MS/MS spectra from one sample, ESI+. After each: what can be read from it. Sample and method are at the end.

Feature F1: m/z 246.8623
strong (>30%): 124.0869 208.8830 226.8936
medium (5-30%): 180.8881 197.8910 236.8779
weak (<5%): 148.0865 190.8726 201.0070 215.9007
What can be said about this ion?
Reads as inorganic or metal-containing ion. Retention 12.0 min.

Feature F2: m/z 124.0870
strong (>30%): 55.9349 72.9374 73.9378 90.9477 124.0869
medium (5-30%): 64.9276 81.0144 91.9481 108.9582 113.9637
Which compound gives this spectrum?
Reads as inorganic or metal-containing ion. Retention 12.0 min.

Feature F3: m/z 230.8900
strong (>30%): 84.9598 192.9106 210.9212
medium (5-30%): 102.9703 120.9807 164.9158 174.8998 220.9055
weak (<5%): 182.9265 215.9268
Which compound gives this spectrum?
Reads as inorganic or metal-containing ion. Retention 12.0 min.

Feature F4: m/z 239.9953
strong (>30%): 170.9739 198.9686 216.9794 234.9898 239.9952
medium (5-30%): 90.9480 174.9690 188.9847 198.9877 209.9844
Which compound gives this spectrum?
Reads as inorganic or metal-containing ion. Retention 12.0 min.

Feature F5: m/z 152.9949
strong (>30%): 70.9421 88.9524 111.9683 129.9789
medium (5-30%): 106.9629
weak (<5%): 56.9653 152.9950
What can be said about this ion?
Reads as inorganic or metal-containing ion. Retention 12.0 min.

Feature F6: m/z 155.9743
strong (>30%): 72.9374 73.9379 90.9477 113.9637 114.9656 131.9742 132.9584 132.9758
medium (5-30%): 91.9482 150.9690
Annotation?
Reads as inorganic or metal-containing ion. Retention 12.1 min.

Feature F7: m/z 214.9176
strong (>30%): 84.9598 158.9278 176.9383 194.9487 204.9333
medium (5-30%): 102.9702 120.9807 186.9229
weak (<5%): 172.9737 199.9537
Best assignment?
Reads as inorganic or metal-containing ion. Retention 12.1 min.

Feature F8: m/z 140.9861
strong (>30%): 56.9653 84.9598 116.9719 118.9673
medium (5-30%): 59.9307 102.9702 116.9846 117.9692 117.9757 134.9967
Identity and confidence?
Reads as inorganic or metal-containing ion. Retention 12.1 min.

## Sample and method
Source given for the study: environmental samples
Mass spectrometer: Q Exactive
Preparation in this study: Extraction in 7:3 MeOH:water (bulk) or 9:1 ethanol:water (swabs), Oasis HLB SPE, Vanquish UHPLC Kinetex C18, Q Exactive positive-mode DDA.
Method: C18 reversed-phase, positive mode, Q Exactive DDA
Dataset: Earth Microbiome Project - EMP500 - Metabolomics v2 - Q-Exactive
